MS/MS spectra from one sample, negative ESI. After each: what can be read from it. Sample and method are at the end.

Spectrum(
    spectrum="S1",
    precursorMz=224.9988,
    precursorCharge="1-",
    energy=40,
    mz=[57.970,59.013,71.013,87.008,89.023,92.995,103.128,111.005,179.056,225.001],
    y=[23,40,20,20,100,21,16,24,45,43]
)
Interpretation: Formula: undetermined. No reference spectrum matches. The spectrum may be mixed. tR 264 s.

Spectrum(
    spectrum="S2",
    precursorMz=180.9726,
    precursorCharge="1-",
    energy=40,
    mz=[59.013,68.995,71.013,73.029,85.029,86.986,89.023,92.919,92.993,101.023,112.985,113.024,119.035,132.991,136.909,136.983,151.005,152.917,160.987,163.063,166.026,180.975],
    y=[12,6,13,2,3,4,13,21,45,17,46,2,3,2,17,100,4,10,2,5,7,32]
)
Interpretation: Reads as inorganic or metal-containing ion. Estimated probability 0.80. tR 263 s.

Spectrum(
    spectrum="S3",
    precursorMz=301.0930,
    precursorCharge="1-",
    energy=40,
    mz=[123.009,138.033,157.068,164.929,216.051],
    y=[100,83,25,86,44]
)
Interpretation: Ion formula probably C13H17O8-. The spectrum may be mixed. tR 263 s.

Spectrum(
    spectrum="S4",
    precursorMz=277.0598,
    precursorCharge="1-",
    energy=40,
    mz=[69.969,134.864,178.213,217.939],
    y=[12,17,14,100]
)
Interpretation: Ion formula probably C10H14ClN2O5-. Much of the strong signal is not assigned to this ion. tR 264 s.

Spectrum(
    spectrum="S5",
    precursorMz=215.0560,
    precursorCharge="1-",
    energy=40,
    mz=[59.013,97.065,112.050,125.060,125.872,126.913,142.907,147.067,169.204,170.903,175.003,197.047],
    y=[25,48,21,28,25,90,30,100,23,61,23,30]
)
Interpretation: Formula: undetermined. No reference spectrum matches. The spectrum may be mixed. tR 264 s.

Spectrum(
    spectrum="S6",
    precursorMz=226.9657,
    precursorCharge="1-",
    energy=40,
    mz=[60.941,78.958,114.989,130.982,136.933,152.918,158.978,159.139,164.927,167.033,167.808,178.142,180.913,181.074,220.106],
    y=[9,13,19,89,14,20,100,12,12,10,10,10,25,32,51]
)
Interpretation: Reads as inorganic or metal-containing ion. Estimated probability 0.80. The spectrum may be mixed. tR 264 s.

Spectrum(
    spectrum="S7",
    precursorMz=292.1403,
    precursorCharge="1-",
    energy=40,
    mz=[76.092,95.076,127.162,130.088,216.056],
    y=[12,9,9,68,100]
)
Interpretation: Ion formula probably C12H22NO7-. Much of the strong signal is not assigned to this ion. tR 263 s.

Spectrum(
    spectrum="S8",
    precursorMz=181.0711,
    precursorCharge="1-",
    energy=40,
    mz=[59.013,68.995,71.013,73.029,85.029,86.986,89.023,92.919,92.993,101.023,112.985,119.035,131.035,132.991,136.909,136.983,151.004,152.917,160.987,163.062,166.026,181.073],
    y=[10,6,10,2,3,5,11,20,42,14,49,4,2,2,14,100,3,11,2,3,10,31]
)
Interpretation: Formula: undetermined. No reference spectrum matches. The spectrum may be mixed. tR 264 s.

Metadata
Organism or sample type: Triticum aestivum
Instrument: Thermo Q Exactive HF-X Orbitrap
Study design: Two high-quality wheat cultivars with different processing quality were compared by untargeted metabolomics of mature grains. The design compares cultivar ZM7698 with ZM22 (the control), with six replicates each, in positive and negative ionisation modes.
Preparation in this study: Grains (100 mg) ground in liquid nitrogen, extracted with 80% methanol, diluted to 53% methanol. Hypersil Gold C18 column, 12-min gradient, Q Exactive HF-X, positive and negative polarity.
Method: negative polarity, C18
Material: grain
Strain: Zhoumai 22
Extract: 80% methanol
Dataset: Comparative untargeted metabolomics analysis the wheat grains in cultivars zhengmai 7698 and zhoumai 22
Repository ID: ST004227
